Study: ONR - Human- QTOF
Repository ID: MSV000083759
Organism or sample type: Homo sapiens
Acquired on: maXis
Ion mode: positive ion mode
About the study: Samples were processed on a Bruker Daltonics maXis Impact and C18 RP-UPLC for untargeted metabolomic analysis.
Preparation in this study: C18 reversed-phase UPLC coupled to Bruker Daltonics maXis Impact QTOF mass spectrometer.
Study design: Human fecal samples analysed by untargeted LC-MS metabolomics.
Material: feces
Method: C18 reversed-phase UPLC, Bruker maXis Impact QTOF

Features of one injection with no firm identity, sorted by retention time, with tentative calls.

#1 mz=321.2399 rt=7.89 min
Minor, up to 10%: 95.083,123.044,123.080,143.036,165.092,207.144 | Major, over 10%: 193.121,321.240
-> Ion formula C18H34NaO3+; adduct and structure open. Another ion of the same compound would help confirm this.

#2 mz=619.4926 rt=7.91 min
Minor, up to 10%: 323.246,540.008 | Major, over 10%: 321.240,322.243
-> Ion formula probably C36H68NaO6+.

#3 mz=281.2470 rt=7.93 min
Minor, up to 10%: 67.053 [C5H7+],82.070,96.088,97.065 [C6H9O+],111.117 [C8H15+],139.112 [C9H15O+],149.130 [C11H17+],151.146 [C11H19+],161.130,175.144,195.093,217.124,224.129,233.134,254.138,257.117,279.150 | Major, over 10%: 69.069 [C5H9+],71.085 [C5H11+],79.054 [C6H7+],81.069 [C6H9+],83.085 [C6H11+],91.053 [C7H7+],93.070 [C7H9+],95.085 [C7H11+],97.100 [C7H13+],105.069 [C8H9+],107.085 [C8H11+],109.100 [C8H13+],119.084 [C9H11+],121.100 [C9H13+],123.116 [C9H15+],133.100 [C10H13+],135.116 [C10H15+],141.126 [C9H17O+],147.117 [C11H15+]
-> Tentatively the lipid FA 18:1;O (C18H34O3, [M+H-H2O]+).

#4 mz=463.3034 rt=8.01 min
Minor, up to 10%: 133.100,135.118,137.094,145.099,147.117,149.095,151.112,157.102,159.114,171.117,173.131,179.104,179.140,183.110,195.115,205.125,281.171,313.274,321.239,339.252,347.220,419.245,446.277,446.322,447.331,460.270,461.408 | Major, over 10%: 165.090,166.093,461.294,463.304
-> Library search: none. Candidate ion formulas, none certain: C22H43N2O8+ (score 0.18, explains 79%). By mass alone: 151.112 C10H15O+.

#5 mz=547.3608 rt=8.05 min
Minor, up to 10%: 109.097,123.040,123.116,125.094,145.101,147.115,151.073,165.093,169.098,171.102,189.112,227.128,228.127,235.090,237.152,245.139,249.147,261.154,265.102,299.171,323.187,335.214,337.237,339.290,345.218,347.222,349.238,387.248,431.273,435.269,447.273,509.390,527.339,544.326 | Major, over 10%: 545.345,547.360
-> Ion formula probably C30H52NaO7+. A better scan would help confirm this.

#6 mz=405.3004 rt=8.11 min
Minor, up to 10%: 95.085,123.080,129.018,175.111,177.089,192.110,205.121,387.291 | Major, over 10%: 151.074 [C9H11O2+],152.077,191.106 [C12H15O2+]
-> Likely 11'-Carboxy-gamma-chromanol, Cc1c(O)cc2c(c1C)OC(C)(CCCC(C)CCCC(C)CCC(=O)O)CC2 or a close isomer (C25H40O4, [M+H]+). Likely class: Prenol lipids.
Ranked candidates for C25H40O4 [M+H]+: 11'-Carboxy-gamma-chromanol, Cc1c(O)cc2c(c1C)OC(C)(CCCC(C)CCCC(C)CCC(=O)O)CC2 (0.71); not listed (0.29)

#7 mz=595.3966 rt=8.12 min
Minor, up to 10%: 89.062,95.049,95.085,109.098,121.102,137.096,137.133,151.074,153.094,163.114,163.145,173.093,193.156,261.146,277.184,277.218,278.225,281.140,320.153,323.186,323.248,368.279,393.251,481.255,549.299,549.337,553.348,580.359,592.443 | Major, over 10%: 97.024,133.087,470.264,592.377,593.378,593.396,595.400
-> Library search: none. No formula scored well. Losses from the precursor: C3H6 to 553.348. By mass alone: 137.133 C10H17+, 121.102 C9H13+, 95.085 C7H11+, 95.049 C6H7O+.

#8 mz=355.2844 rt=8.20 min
Minor, up to 10%: 67.053 [C5H7+],69.070 [C5H9+],96.088,111.079 [C7H11O+],135.115 [C10H15+],151.147 [C11H19+],165.127 [C11H17O+],165.163 [C12H21+],177.161 [C13H21+],179.180,181.081,207.174 [C14H23O+],230.141,264.240 | Major, over 10%: 81.069 [C6H9+],93.069 [C7H9+],95.084 [C7H11+],97.100 [C7H13+],105.069 [C8H9+],107.085 [C8H11+],109.100 [C8H13+],119.084 [C9H11+],121.099 [C9H13+],123.116 [C9H15+],133.101 [C10H13+],137.133 [C10H17+],147.114 [C11H15+],149.131 [C11H17+],161.131 [C12H17+],163.147 [C12H19+],175.148 [C13H19+],189.161 [C14H21+],245.225 [C18H29+],263.237 [C18H31O+ (C3H8O3 lost)],337.274,355.281 [precursor]
-> Likely formula C21H38O4 ([M+H]+, ion C21H39O4+).

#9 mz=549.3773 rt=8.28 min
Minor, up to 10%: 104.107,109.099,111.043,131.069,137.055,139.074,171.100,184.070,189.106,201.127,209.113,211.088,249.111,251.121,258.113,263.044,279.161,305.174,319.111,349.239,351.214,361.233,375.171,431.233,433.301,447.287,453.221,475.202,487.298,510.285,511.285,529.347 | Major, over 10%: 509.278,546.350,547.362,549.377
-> Ion formula probably C30H54NaO7+. Another ion of the same compound would help confirm this.

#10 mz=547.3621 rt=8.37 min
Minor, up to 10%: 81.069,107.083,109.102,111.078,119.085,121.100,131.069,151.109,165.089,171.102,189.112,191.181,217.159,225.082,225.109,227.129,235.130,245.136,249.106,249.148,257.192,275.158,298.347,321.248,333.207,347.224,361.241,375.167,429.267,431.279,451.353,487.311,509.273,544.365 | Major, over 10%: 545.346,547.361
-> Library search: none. No formula scored well. By mass alone: 119.085 C9H11+, 81.069 C6H9+.

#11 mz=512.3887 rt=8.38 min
Minor, up to 10%: 81.070 [C6H9+],83.085 [C6H11+],95.087,101.060,107.085 [C8H11+],111.043,121.101 [C9H13+],125.094 [C8H13O+],135.114 [C10H15+],137.095 [C9H13O+],137.134,147.118,149.094 [C10H13O+],151.074,161.130 [C12H17+],163.147 [C12H19+],165.089,175.146 [C13H19+],177.092,185.129,189.124 [C13H17O+],189.164,195.096,205.121,205.159,217.080,245.045,285.080,369.349 [C27H45+],475.380,510.330 | Major, over 10%: 109.100 [C8H13+],142.025 [C2H9NO4P+],509.277,509.342,510.281
-> Ion formula probably C29H55NO4P+. A better scan would help confirm this.

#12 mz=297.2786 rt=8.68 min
Minor, up to 10%: 67.054 [C5H7+],85.101 [C6H13+],136.119,137.129,150.135,164.150,167.145,179.178 [C13H23+],195.173 [C13H23O+],205.193,248.246 | Major, over 10%: 69.070 [C5H9+],79.054 [C6H7+],81.069 [C6H9+],83.085 [C6H11+],91.053 [C7H7+],93.070 [C7H9+],95.085 [C7H11+],97.064 [C6H9O+],97.100 [C7H13+],107.084 [C8H11+],109.100 [C8H13+],111.078 [C7H11O+],111.117 [C8H15+],121.100 [C9H13+],123.115 [C9H15+],125.094 [C8H13O+],135.116 [C10H15+],139.110 [C9H15O+],149.130 [C11H17+],153.128,163.147 [C12H19+],177.162,191.177,247.242 [C18H31+ (CH6O2 lost)],265.252 [C18H33O+ (CH4O lost)]
-> Tentatively the lipid FA 18:1 methyl ester (C19H36O2, [M+H]+).

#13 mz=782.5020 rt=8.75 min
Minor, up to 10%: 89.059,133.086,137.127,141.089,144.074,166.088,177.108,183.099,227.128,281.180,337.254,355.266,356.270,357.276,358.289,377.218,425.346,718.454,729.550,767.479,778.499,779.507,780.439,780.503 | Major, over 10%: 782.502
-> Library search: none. No formula scored well. By mass alone: 144.074 C5H10N3O2+, 89.059 C4H9O2+. Often a marker: 89.059 (polyethylene glycol unit); isomers are possible.

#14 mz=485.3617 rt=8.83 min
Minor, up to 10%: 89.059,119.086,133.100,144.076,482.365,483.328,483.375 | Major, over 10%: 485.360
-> Ion formula C29H50NaO4+; adduct and structure open. Another ion of the same compound would help confirm this.

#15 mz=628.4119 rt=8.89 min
Minor, up to 10%: 89.059 [C4H9O2+],133.086 [C6H13O3+] | Major, over 10%: 628.409 [precursor]
-> Ion formula probably C30H62NO10S+.
Ranked candidates for C30H58O10S [M+NH4]+: CCCCCCCCC=CCCCCCCCCOCCOCCOCCOCCOCCOC(=O)CS(=O)(=O)O (0.35); not listed (0.65)
